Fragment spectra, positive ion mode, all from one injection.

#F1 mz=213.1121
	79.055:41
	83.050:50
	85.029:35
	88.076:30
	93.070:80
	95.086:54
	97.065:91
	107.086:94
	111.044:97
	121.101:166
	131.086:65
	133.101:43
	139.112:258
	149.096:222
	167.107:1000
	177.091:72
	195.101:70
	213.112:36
Neutral losses: CH2O2 to 167.107, CH2O2 + H2O to 149.096, C2H2O3 to 139.112. Peaks explained: 167.107 C10H15O2+, 139.112 C9H15O+. Likely formula C11H16O4 ([M+H]+, ion C11H17O4+). Observed at 5.0 min.
Structure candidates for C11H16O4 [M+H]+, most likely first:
- 0.10 3,4-Methyleneazelaic acid, C=C(CCCCC(=O)O)C(=C)CC(=O)O
- 0.90 not listed

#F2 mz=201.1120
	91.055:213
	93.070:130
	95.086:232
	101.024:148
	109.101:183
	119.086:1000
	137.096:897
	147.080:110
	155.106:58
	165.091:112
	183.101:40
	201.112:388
Neutral losses: 2 H2O to 165.091, 3 H2O to 147.080, CH2O2 + H2O to 137.096. Peaks explained: 137.096 C9H13O+, 119.086 C9H11+, 95.086 C7H11+. Likely formula C10H16O4 ([M+H]+, ion C10H17O4+). Observed at 5.0 min.

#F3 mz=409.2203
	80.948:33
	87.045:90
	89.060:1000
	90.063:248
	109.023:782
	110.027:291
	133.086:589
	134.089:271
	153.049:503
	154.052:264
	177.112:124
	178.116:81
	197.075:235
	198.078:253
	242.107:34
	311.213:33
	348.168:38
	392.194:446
Neutral losses: NH3 to 392.194. Low-mass fragments fit 133.086 C6H13O3+, 89.060 C4H9O2+, 87.045 C4H7O2+. Commonly read as 133.086 (polyethylene glycol unit), 89.060 (polyethylene glycol unit), though other structures fit. No formula scored well. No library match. Observed at 5.0 min.

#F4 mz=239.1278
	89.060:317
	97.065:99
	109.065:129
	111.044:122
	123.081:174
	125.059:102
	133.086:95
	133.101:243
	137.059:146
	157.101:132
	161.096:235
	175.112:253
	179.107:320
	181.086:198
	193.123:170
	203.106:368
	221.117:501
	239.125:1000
Neutral losses: H2O to 221.117, 2 H2O to 203.106, C2H4O2 to 179.107, CH2O2 + H2O to 175.112. Low-mass fragments fit 133.101 C10H13+, 133.086 C6H13O3+, 123.081 C8H11O+, 111.044 C6H7O2+, 109.065 C7H9O+, 97.065 C6H9O+, 89.060 C4H9O2+. Commonly read as 133.086 (polyethylene glycol unit), 89.060 (polyethylene glycol unit), though other structures fit. No formula scored well. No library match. Observed at 5.1 min.

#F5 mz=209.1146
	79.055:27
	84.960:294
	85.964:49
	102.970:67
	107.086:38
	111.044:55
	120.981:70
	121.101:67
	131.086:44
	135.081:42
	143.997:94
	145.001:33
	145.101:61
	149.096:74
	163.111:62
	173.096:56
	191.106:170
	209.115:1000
Fragments: 149.096 C10H13O+, 135.081 C9H11O+, 131.086 C10H11+, 111.044 C6H7O2+. Tentative composition C10H18NaO3+. Observed at 5.1 min.

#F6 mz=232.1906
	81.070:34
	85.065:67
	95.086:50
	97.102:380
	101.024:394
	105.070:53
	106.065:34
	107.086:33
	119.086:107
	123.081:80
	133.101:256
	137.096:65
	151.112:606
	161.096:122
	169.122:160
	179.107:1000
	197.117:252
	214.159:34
Main product ions: 169.122 C10H17O2+, 151.112 C10H15O+, 133.101 C10H13+, 119.086 C9H11+, 101.024 C4H5O3+, 97.102 C7H13+. Likely formula C12H22O3 ([M+NH4]+, ion C12H26NO3+). Observed at 5.1 min.

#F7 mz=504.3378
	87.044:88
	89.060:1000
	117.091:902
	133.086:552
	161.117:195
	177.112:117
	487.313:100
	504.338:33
Fragment formulas: 117.091 C6H13O2+, 89.060 C4H9O2+. [M+NH4]+ of C22H46O11; best candidate, uncertain: CCOCCOCCOCCOCCOCCOCCOCCOCCOCCOCCO. Class: Organooxygen compounds. Observed at 5.1 min.
Structure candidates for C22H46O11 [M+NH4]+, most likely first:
- 0.61 CCOCCOCCOCCOCCOCCOCCOCCOCCOCCOCCO
- 0.39 not listed

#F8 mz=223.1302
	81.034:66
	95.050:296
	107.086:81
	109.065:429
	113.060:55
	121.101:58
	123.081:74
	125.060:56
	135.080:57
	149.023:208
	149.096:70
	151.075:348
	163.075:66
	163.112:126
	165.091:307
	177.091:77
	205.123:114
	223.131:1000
Fragment formulas: 109.065 C7H9O+, 95.050 C6H7O+. Likely formula C11H20O3 ([M+Na]+, ion C11H20NaO3+). Observed at 5.1 min.

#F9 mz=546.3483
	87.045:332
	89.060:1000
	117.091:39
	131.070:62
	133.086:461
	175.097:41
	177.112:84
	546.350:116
Main product ions: 133.086 C6H13O3+, 89.060 C4H9O2+, 87.045 C4H7O2+. Likely formula C24H48O12 ([M+NH4]+, ion C24H52NO12+). Observed at 5.2 min.
Structure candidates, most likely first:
- 0.32 C=COCCOCCOCCOCCOCCOCCOCCOCCOCCOCCOCCO as [M+NH4]+
- 0.07 C1COCCOCCOCCOCCOCCOCCOCCOCCOCCOCCOCCO1 as [M+NH4]+
- 0.05 NCCOCCOCCOCCOCCOCCOCCOCCOCCOCCOCCOCCO as [M+H]+
- 0.03 C=CCOCC(O)COCCOCCOCCOCCOCCOCCOCCOCCOCCO as [M+NH4]+ (in silico)
- 0.53 not listed

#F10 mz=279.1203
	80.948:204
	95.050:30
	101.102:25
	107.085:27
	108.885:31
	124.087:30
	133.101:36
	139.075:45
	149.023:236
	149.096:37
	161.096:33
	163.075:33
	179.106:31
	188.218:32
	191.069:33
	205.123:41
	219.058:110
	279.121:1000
Likely formula C13H20O5 ([M+Na]+, ion C13H20NaO5+). This ion alone may not settle the call. Observed at 5.2 min.

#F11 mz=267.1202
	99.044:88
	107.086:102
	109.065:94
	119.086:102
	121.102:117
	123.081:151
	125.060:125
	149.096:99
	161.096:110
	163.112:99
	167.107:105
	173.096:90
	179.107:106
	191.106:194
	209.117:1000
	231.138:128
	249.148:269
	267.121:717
Fragment formulas: 209.117 C12H17O3+, 125.060 C7H9O2+, 123.081 C8H11O+. Likely formula C12H20O5 ([M+Na]+, ion C12H20NaO5+). Observed at 5.2 min.

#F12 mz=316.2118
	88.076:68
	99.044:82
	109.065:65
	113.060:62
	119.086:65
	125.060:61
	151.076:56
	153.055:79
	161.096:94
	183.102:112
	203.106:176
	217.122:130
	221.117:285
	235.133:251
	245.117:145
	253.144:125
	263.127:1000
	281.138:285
Tentative composition C16H30NO5+. This spectrum alone may not be enough to confirm it. Some main peaks are unassigned, so the spectrum may be mixed. Observed at 5.2 min.

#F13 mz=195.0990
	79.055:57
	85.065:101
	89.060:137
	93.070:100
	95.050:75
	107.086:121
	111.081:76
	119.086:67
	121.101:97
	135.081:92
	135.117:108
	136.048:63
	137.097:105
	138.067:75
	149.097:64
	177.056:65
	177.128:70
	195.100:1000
Tentative composition C9H16NaO3+. This spectrum alone may not be enough to confirm it. Observed at 5.3 min.

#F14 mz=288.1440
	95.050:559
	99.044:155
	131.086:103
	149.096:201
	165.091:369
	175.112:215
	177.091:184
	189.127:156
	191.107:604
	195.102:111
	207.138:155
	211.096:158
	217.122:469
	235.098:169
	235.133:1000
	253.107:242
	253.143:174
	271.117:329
Neutral losses: NH3 to 271.117, H2O + NH3 to 253.107. Peaks explained: 191.107 C12H15O2+, 95.050 C6H7O+. Likely formula C13H18O6 ([M+NH4]+, ion C13H22NO6+). Observed at 5.3 min.

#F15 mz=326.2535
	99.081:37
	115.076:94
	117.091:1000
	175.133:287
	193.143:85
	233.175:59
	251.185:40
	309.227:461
Neutral losses: NH3 to 309.227. Main product ions: 309.227 C15H33O6+, 175.133 C9H19O3+, 117.091 C6H13O2+. Tentatively PPG (5), CC(O)COC(C)COC(C)COC(C)COC(C)CO or a related isomer (C15H32O6, [M+NH4]+). Observed at 5.4 min.
Structure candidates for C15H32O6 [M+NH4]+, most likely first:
- 0.33 PPG (5), CC(O)COC(C)COC(C)COC(C)COC(C)CO
- 0.22 OCCCOCCCOCCCOCCCOCCCO
- 0.06 CC(O)COCC(C)OCC(C)OCC(C)OCC(C)O (in silico)
- 0.04 CC(O)COC(C)COCC(C)OCC(C)OCC(C)O
- 0.03 CC(O)COCC(C)OC(C)COCC(C)OC(C)CO
- 0.32 not listed

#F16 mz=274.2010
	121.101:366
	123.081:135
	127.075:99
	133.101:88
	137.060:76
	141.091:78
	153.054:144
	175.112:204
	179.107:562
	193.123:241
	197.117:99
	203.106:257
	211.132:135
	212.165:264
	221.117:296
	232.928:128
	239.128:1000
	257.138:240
Assigned ions: 212.165 C12H22NO2+, 193.123 C12H17O2+, 179.107 C11H15O2+. The ion is C14H28NO4+. Some main peaks are unassigned, so the spectrum may be mixed. Observed at 5.4 min.

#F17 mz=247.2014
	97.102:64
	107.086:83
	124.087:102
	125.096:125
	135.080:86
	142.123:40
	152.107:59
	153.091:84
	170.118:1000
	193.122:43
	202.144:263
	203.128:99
Neutral losses: C2H7N to 202.144. Peaks explained: 202.144 C10H20NO3+, 170.118 C9H16NO2+, 135.080 C9H11O+, 125.096 C8H13O+, 107.086 C8H11+, 97.102 C7H13+. Tentative composition C12H27N2O3+. Observed at 5.6 min.

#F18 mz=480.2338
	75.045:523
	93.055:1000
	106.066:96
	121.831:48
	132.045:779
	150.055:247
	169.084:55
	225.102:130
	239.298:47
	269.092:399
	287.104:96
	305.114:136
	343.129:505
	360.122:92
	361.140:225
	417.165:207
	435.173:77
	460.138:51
Low-mass fragments fit 150.055 C8H8NO2+, 93.055 C3H9O3+, 75.045 C3H7O2+. No formula scored well. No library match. Observed at 5.6 min.

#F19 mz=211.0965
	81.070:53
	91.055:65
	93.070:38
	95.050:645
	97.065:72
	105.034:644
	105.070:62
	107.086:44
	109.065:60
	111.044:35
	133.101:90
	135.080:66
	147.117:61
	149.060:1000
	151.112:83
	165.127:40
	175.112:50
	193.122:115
Peaks explained: 149.060 C9H9O2+, 95.050 C6H7O+. [M+H]+ of C11H14O4; best candidate, uncertain: 2-(2-Hydroxyethoxy)ethyl benzoate, O=C(OCCOCCO)c1ccccc1. Observed at 5.7 min.
Structure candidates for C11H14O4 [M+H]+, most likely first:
- 0.54 2-(2-Hydroxyethoxy)ethyl benzoate, O=C(OCCOCCO)c1ccccc1
- 0.46 not listed

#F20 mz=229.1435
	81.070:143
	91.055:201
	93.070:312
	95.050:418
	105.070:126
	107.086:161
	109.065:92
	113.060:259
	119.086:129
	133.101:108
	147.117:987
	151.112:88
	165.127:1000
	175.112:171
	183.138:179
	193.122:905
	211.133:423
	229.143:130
Neutral losses: H2O to 211.133, 2 H2O to 193.122, CH2O2 to 183.138, CH2O2 + H2O to 165.127. Fragment formulas: 211.133 C12H19O3+, 193.122 C12H17O2+, 165.127 C11H17O+, 147.117 C11H15+, 95.050 C6H7O+, 93.070 C7H9+. Tentatively the lipid FA 12:2;O2 (C12H20O4, [M+H]+). Observed at 5.8 min.

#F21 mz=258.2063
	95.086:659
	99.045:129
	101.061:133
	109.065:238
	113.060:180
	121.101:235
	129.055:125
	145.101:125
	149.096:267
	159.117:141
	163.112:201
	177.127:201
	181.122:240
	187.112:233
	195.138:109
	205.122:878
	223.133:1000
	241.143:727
Peaks explained: 181.122 C11H17O2+, 109.065 C7H9O+, 95.086 C7H11+. Tentative composition C14H28NO3+. Some main peaks are unassigned, so the spectrum may be mixed. Observed at 5.8 min.

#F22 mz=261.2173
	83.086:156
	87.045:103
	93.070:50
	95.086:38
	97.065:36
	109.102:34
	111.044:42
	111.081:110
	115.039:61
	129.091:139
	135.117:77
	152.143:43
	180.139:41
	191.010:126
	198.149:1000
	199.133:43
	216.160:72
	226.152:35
Low-mass fragments fit 129.091 C7H13O2+, 111.081 C7H11O+, 87.045 C4H7O2+. Tentative formulas, best first: C13H29N2O3+ (score 0.46, explains 77%). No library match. Observed at 5.8 min.

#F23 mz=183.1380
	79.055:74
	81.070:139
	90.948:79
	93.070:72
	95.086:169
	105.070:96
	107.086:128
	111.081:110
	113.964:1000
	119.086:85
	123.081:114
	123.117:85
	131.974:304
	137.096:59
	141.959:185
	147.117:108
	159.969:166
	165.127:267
Neutral losses: H2O to 165.127, 2 H2O to 147.117. Assigned ions: 165.127 C11H17O+, 123.081 C8H11O+, 111.081 C7H11O+, 107.086 C8H11+, 95.086 C7H11+, 81.070 C6H9+. Likely formula C11H18O2 ([M+H]+, ion C11H19O2+). Some main peaks are unassigned, so the spectrum may be mixed. Observed at 5.9 min.

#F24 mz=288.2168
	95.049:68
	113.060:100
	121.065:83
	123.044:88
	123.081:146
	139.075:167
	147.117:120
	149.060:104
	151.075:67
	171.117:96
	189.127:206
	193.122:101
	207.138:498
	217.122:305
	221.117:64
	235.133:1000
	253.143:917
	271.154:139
Peaks explained: 207.138 C13H19O2+, 189.127 C13H17O+, 139.075 C8H11O2+, 123.081 C8H11O+. Likely formula C15H26O4 ([M+NH4]+, ion C15H30NO4+). Some main peaks are unassigned, so the spectrum may be mixed. Observed at 6.0 min.

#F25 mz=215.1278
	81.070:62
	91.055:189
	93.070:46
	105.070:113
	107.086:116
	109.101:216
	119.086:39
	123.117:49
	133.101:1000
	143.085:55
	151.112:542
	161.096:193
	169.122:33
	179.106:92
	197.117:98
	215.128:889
Neutral losses: 3 H2O to 161.096, CH2O2 + H2O to 151.112. Main product ions: 161.096 C11H13O+, 151.112 C10H15O+, 133.101 C10H13+, 109.101 C8H13+, 107.086 C8H11+, 91.055 C7H7+. Tentatively the lipid FA 11:2;O2 (C11H18O4, [M+H]+). Observed at 6.0 min.

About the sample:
Mass spectrometer: Q Exactive
Sample metadata: run type: blank
Dataset: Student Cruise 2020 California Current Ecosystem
